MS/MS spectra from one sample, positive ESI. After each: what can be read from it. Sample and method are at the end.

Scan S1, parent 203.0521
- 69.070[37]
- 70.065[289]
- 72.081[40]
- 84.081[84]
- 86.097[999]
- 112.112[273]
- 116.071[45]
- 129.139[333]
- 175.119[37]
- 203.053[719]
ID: Formula: undetermined. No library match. Retention time: 38 s.

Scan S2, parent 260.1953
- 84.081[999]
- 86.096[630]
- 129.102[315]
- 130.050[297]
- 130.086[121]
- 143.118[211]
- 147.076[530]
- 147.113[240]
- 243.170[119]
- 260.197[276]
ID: Neutral losses: NH3 to 243.170. [M+H]+ of C12H25N3O3; probably H-Lys-Leu-OH, CC(C)CC(NC(=O)C(N)CCCCN)C(=O)O or a near isomer. Likely class: Carboxylic acids and derivatives. Retention time: 40 s.
Ranked candidates for C12H25N3O3 [M+H]+: Lysyl-Isoleucine, CCC(C)C(NC(=O)C(N)CCCCN)C(=O)O, p=0.09; isoleucyl-lysine, CCC(C)C(N)C(=O)NC(CCCCN)C(=O)O, p=0.05; H-Lys-Leu-OH, CC(C)CC(NC(=O)C(N)CCCCN)C(=O)O, p=0.05; 6-amino-2-(2-aminohexanoylamino)hexanoic acid, CCCCC(N)C(=O)NC(CCCCN)C(=O)O, p=0.03; not listed, p=0.78

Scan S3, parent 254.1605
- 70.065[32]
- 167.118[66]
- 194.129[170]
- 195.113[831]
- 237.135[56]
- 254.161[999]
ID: [M+H]+ of C11H19N5O2; a weak lead is Verpacamide A, NC(N)=NCCCC1NC(=O)C2CCCN2C1=O or something close to it. Likely class: Carboxylic acids and derivatives. Retention time: 41 s.
Ranked candidates for C11H19N5O2 [M+H]+: Verpacamide A, NC(N)=NCCCC1NC(=O)C2CCCN2C1=O, p=0.60; not listed, p=0.40

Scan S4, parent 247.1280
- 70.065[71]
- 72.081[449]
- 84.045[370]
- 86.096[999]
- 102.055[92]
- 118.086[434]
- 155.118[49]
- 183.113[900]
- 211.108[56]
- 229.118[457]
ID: Neutral losses: H2O to 229.118, CH2O2 + H2O to 183.113, C5H7NO3 to 118.086. [M+H]+ of C10H18N2O5; a weak lead is H-glu-val-oh, CC(C)C(NC(=O)C(N)CCC(=O)O)C(=O)O or something close to it. Likely class: Carboxylic acids and derivatives. Retention time: 50 s.
Ranked candidates for C10H18N2O5 [M+H]+: H-glu-val-oh, CC(C)C(NC(=O)C(N)CCC(=O)O)C(=O)O, p=0.65; gamma-glutamylvaline, CC(C)C(NC(=O)CCC(N)C(=O)O)C(=O)O, p=0.04; not listed, p=0.31

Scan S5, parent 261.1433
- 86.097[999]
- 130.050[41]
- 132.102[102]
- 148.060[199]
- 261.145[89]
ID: Neutral losses: C5H7NO3 to 132.102. [M+H]+ of C11H20N2O5; probably Leu-Glu, CC(C)CC(N)C(=O)NC(CCC(=O)O)C(=O)O or a near isomer. Likely class: Carboxylic acids and derivatives. Retention time: 51 s.
Ranked candidates for C11H20N2O5 [M+H]+: Leu-Glu, CC(C)CC(N)C(=O)NC(CCC(=O)O)C(=O)O, p=0.88; not listed, p=0.12

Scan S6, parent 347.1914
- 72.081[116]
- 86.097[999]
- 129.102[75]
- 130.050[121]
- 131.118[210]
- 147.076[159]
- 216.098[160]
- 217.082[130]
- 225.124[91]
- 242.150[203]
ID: [M+H]+ of C14H26N4O6; a weak lead is Ile-Gln-Ser, CCC(C)C(N)C(=O)NC(CCC(N)=O)C(=O)NC(CO)C(=O)O or something close to it. Likely class: Polypeptides. Retention time: 52 s.
Ranked candidates for C14H26N4O6 [M+H]+: Ile-Gln-Ser, CCC(C)C(N)C(=O)NC(CCC(N)=O)C(=O)NC(CO)C(=O)O, p=0.20; Leu-Gln-Ser, CC(C)CC(N)C(=O)NC(CCC(N)=O)C(=O)NC(CO)C(=O)O, p=0.12; not listed, p=0.68

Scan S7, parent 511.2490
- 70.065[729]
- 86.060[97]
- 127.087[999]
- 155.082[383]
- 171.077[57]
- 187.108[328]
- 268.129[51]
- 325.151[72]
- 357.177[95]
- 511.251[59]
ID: [M+H]+ of C22H34N6O8; a weak lead is CC(NC(=O)C1CCCN1C(=O)CNC(=O)C1CC(O)CN1C(=O)C1CCCN1C(=O)CN)C(=O)O or something close to it. Likely class: Polypeptides. Retention time: 56 s.
Ranked candidates for C22H34N6O8 [M+H]+: CC(NC(=O)C1CCCN1C(=O)CNC(=O)C1CC(O)CN1C(=O)C1CCCN1C(=O)CN)C(=O)O, p=0.65; not listed, p=0.35

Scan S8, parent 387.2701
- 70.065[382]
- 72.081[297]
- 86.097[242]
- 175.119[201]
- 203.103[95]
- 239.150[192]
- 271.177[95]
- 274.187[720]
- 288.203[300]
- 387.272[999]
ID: Likely formula C17H34N6O4 ([M+H]+, ion C17H35N6O4+). Likely class: Polypeptides. Retention time: 68 s.
Ranked candidates for C17H34N6O4 [M+H]+: Val-Arg-Ile, CCC(C)C(NC(=O)C(CCCN=C(N)N)NC(=O)C(N)C(C)C)C(=O)O, p=0.10; Val-Arg-Leu, CC(C)CC(NC(=O)C(CCCN=C(N)N)NC(=O)C(N)C(C)C)C(=O)O, p=0.09; not listed, p=0.81

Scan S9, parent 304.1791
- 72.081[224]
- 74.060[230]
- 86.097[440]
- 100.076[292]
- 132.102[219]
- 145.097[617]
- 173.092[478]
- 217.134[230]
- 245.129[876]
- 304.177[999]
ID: Best ion formula, uncertain: C15H22N5O2+. A better scan would help confirm this. Retention time: 74 s.

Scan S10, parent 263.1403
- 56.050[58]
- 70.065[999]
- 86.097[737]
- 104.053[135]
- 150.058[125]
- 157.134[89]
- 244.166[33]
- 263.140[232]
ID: Likely formula C11H22N2O3S ([M+H]+, ion C11H23N2O3S+). Likely class: Carboxylic acids and derivatives. Retention time: 78 s.
Ranked candidates for C11H22N2O3S [M+H]+: Leu-met, CSCCC(NC(=O)C(N)CC(C)C)C(=O)O, p=0.17; H-Ile-Met-OH, CCC(C)C(N)C(=O)NC(CCSC)C(=O)O, p=0.07; not listed, p=0.76

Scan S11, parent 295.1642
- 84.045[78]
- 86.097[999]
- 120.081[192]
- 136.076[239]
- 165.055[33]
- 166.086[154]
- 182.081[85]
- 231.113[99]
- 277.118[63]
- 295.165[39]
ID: [M+H]+ of C15H22N2O4; a weak lead is H-Leu-Tyr-OH, CC(C)CC(N)C(=O)NC(Cc1ccc(O)cc1)C(=O)O or something close to it. Likely class: Carboxylic acids and derivatives. Retention time: 82 s.
Ranked candidates for C15H22N2O4 [M+H]+: H-Leu-Tyr-OH, CC(C)CC(N)C(=O)NC(Cc1ccc(O)cc1)C(=O)O, p=0.56; Ile-Tyr, CCC(C)C(N)C(=O)NC(Cc1ccc(O)cc1)C(=O)O, p=0.11; not listed, p=0.33

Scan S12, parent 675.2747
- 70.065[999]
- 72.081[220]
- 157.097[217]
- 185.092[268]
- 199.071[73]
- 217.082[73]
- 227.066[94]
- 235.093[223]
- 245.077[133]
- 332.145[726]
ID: Fragments with one fitting formula: 72.081 C4H10N+, 70.065 C4H8N+. Formula: undetermined. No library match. Retention time: 83 s.

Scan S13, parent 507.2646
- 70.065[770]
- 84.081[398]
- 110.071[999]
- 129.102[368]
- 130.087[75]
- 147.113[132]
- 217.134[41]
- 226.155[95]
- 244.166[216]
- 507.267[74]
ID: Fragments with one fitting formula: 84.081 C5H10N+, 70.065 C4H8N+. Formula: undetermined. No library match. Retention time: 87 s.

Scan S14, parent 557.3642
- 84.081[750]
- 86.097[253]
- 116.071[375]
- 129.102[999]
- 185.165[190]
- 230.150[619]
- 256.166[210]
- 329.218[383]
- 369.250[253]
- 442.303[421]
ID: [M+H]+ of C26H48N6O7; a weak lead is CCC(C)C(NC(=O)C(NC(=O)C(CCCCN)NC(=O)C(N)C(C)O)C(C)C)C(=O)N1CCCC1C(=O)O or something close to it. Retention time: 87 s.
Ranked candidates for C26H48N6O7 [M+H]+: CCC(C)C(NC(=O)C(NC(=O)C(CCCCN)NC(=O)C(N)C(C)O)C(C)C)C(=O)N1CCCC1C(=O)O, p=0.14; not listed, p=0.86

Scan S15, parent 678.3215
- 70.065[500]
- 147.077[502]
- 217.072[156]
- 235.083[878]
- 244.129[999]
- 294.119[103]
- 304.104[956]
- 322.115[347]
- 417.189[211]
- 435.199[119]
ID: Best ion formula, uncertain: C29H44N9O10+. Likely class: Polypeptides. Retention time: 88 s.

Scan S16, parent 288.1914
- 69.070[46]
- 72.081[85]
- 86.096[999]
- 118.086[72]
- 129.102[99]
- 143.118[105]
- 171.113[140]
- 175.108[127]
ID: [M+H]+ of C13H25N3O4; a weak lead is Ile-Gly-Val, CCC(C)C(N)C(=O)NCC(=O)NC(C(=O)O)C(C)C or something close to it. Likely class: Polypeptides. Retention time: 94 s.
Ranked candidates for C13H25N3O4 [M+H]+: Ile-Gly-Val, CCC(C)C(N)C(=O)NCC(=O)NC(C(=O)O)C(C)C, p=0.57; Leu-Gly-Val, CC(C)CC(N)C(=O)NCC(=O)NC(C(=O)O)C(C)C, p=0.06; not listed, p=0.37

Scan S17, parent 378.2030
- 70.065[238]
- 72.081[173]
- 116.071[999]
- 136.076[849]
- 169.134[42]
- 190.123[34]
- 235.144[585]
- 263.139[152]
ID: [M+H]+ of C19H27N3O5; a weak lead is Tyr-Val-Pro, CC(C)C(NC(=O)C(N)Cc1ccc(O)cc1)C(=O)N1CCCC1C(=O)O or something close to it. Likely class: Carboxylic acids and derivatives. Retention time: 94 s.
Ranked candidates for C19H27N3O5 [M+H]+: Val-Tyr-Pro, CC(C)C(N)C(=O)NC(Cc1ccc(O)cc1)C(=O)N1CCCC1C(=O)O, p=0.27; Tyr-Val-Pro, CC(C)C(NC(=O)C(N)Cc1ccc(O)cc1)C(=O)N1CCCC1C(=O)O, p=0.20; not listed, p=0.53

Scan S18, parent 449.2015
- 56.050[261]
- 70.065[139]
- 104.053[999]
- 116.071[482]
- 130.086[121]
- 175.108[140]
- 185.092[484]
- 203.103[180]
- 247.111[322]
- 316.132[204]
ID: [M+H]+ of C18H32N4O7S; a weak lead is CSCCC(NC(=O)C(NC(=O)C(N)C(C)O)C(C)O)C(=O)N1CCCC1C(=O)O or something close to it. Likely class: Carboxylic acids and derivatives. Retention time: 95 s.
Ranked candidates for C18H32N4O7S [M+H]+: CSCCC(NC(=O)C(NC(=O)C(N)C(C)O)C(C)O)C(=O)N1CCCC1C(=O)O, p=0.56; not listed, p=0.44

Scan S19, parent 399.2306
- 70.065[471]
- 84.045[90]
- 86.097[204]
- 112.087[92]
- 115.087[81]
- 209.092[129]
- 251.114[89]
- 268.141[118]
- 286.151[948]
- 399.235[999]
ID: Reads as magnesium adduct ion (MgC18H35N2O6+). Retention time: 96 s.

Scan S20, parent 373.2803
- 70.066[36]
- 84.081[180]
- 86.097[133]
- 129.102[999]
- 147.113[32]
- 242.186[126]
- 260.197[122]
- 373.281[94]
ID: [M+H]+ of C18H36N4O4; a weak lead is Lys-Ile-Leu, CCC(C)C(NC(=O)C(N)CCCCN)C(=O)NC(CC(C)C)C(=O)O or something close to it. Likely class: Polypeptides. Retention time: 97 s.

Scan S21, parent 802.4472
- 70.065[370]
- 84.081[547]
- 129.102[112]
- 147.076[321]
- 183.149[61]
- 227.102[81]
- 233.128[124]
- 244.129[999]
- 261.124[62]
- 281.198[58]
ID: [M+H]+ of C38H59N9O10; probably CC(NC(=O)C(N)CCCCN)C(=O)NC(C(=O)N1CCCC1C(=O)NC(Cc1ccc(O)cc1)C(=O)N1CCCC1C(=O)NC(CCC(N)=O)C(=O)O)C(C)C or a near isomer. Likely class: Carboxylic acids and derivatives. Retention time: 98 s.
Ranked candidates for C38H59N9O10 [M+H]+: CC(NC(=O)C(N)CCCCN)C(=O)NC(C(=O)N1CCCC1C(=O)NC(Cc1ccc(O)cc1)C(=O)N1CCCC1C(=O)NC(CCC(N)=O)C(=O)O)C(C)C, p=0.71; not listed, p=0.29

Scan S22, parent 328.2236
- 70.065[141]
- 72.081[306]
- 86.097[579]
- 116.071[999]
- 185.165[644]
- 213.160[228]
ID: [M+H]+ of C16H29N3O4; a weak lead is Leu-Val-Pro, CC(C)CC(N)C(=O)NC(C(=O)N1CCCC1C(=O)O)C(C)C or something close to it. Likely class: Carboxylic acids and derivatives. Retention time: 101 s.
Ranked candidates for C16H29N3O4 [M+H]+: Ile-Val-Pro, CCC(C)C(N)C(=O)NC(C(=O)N1CCCC1C(=O)O)C(C)C, p=0.10; Val-Ile-Pro, CCC(C)C(NC(=O)C(N)C(C)C)C(=O)N1CCCC1C(=O)O, p=0.08; Leu-Val-Pro, CC(C)CC(N)C(=O)NC(C(=O)N1CCCC1C(=O)O)C(C)C, p=0.06; Val-Leu-Pro, CC(C)CC(NC(=O)C(N)C(C)C)C(=O)N1CCCC1C(=O)O, p=0.04; not listed, p=0.72

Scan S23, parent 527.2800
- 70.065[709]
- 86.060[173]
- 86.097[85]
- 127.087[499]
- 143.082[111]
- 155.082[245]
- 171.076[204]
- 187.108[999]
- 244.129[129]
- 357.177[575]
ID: Likely formula C23H38N6O8 ([M+H]+, ion C23H39N6O8+). Retention time: 105 s.

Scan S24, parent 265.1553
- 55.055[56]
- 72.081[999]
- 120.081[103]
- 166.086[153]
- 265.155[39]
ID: [M+H]+ of C14H20N2O3; probably Valylphenylalanine, CC(C)C(N)C(=O)NC(Cc1ccccc1)C(=O)O or a near isomer. Likely class: Carboxylic acids and derivatives. Retention time: 110 s.
Ranked candidates for C14H20N2O3 [M+H]+: Valylphenylalanine, CC(C)C(N)C(=O)NC(Cc1ccccc1)C(=O)O, p=0.77; not listed, p=0.23

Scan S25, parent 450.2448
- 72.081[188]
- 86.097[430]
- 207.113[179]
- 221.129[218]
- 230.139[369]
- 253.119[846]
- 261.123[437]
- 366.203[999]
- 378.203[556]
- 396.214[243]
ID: Reads as magnesium adduct ion (MgC18H39N4O5Cl+). Retention time: 116 s.

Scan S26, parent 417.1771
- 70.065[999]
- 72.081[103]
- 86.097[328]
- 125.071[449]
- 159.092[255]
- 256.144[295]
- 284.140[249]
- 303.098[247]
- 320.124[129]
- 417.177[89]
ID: [M+H]+ of C20H24N4O6; probably O=C(O)CC(NC(=O)C(Cc1c[nH]c2ccccc12)NC(=O)C1CCCN1)C(=O)O or a near isomer. Likely class: Peptidomimetics. Retention time: 121 s.
Ranked candidates for C20H24N4O6 [M+H]+: O=C(O)CC(NC(=O)C(Cc1c[nH]c2ccccc12)NC(=O)C1CCCN1)C(=O)O, p=0.73; not listed, p=0.27

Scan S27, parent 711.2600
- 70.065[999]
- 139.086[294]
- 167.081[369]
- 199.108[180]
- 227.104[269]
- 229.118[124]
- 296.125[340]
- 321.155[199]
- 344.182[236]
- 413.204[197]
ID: Fragments with one fitting formula: 70.065 C4H8N+. Formula candidates: C32H43N2O16+, score 0.09. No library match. Retention time: 122 s.

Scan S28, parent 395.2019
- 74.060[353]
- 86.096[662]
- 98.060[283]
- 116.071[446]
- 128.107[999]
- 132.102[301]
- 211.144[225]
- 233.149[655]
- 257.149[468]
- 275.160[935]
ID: Neutral losses: C6H10O5 to 233.149. Best ion formula, uncertain: C16H31N2O9+. Retention time: 123 s.

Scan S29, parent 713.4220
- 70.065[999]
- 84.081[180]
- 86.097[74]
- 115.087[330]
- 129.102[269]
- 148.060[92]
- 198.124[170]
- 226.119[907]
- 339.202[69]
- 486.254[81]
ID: Likely formula C32H56N8O10 ([M+H]+, ion C32H57N8O10+). Likely class: Carboxylic acids and derivatives. Retention time: 126 s.

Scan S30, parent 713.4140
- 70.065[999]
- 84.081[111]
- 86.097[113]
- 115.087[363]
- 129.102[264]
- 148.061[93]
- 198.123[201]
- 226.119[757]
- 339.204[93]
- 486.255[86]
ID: Likely formula C32H56N8O10 ([M+H]+, ion C32H57N8O10+). Likely class: Carboxylic acids and derivatives. Retention time: 130 s.

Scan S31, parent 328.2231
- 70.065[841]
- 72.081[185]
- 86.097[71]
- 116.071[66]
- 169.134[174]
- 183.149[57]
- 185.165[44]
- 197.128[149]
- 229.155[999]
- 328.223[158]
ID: [M+H]+ of C16H29N3O4; a weak lead is Diprotin B, CC(C)CC(NC(=O)C1CCCN1C(=O)C(N)C(C)C)C(=O)O or something close to it. Likely class: Carboxylic acids and derivatives. Retention time: 135 s.
Ranked candidates for C16H29N3O4 [M+H]+: Diprotin B, CC(C)CC(NC(=O)C1CCCN1C(=O)C(N)C(C)C)C(=O)O, p=0.30; CCC(C)C(NC(=O)C1CCCN1C(=O)C(N)C(C)C)C(=O)O, p=0.11; not listed, p=0.59

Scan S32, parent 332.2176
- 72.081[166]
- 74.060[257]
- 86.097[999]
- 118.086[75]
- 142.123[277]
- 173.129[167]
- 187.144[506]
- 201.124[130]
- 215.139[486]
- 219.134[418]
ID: [M+H]+ of C15H29N3O5; a weak lead is Ile-Thr-Val, CCC(C)C(N)C(=O)NC(C(=O)NC(C(=O)O)C(C)C)C(C)O or something close to it. Likely class: Polypeptides. Retention time: 136 s.
Ranked candidates for C15H29N3O5 [M+H]+: Ile-Thr-Val, CCC(C)C(N)C(=O)NC(C(=O)NC(C(=O)O)C(C)C)C(C)O, p=0.41; Leu-Thr-Val, CC(C)CC(N)C(=O)NC(C(=O)NC(C(=O)O)C(C)C)C(C)O, p=0.07; not listed, p=0.52

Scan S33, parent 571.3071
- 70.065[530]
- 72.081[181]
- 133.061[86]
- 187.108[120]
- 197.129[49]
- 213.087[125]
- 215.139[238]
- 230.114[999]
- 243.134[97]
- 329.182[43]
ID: Best ion formula, uncertain: C25H43N6O9+. The call may need more than this one scan. Retention time: 138 s.

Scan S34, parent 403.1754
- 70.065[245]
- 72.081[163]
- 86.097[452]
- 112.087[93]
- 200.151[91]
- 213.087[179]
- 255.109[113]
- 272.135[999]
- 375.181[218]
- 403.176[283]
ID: Neutral losses: CO to 375.181. Best ion formula, uncertain: C15H27N6O5S+. Retention time: 142 s.
Ranked candidates for C15H28N6O6S [M+H-H2O]+: Arg-Asp-Met, CSCCC(NC(=O)C(CC(=O)O)NC(=O)C(N)CCCN=C(N)N)C(=O)O, p=0.47; not listed, p=0.53

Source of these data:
Instrument: Q Exactive
Preparation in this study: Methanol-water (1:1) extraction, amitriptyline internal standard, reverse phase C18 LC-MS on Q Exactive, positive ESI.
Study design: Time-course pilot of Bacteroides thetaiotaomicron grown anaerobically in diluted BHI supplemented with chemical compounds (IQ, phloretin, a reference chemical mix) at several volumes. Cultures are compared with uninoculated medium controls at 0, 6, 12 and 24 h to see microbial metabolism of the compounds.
Sample metadata: extract: methanol-water (1:1); setting: anaerobic; run type: medium control; treatment: none (BHI only); method: C18 reverse phase, positive ESI, Q Exactive; time: 0 h; medium: diluted BHI
Study: Bacteroides thetaiotaomicron
Repository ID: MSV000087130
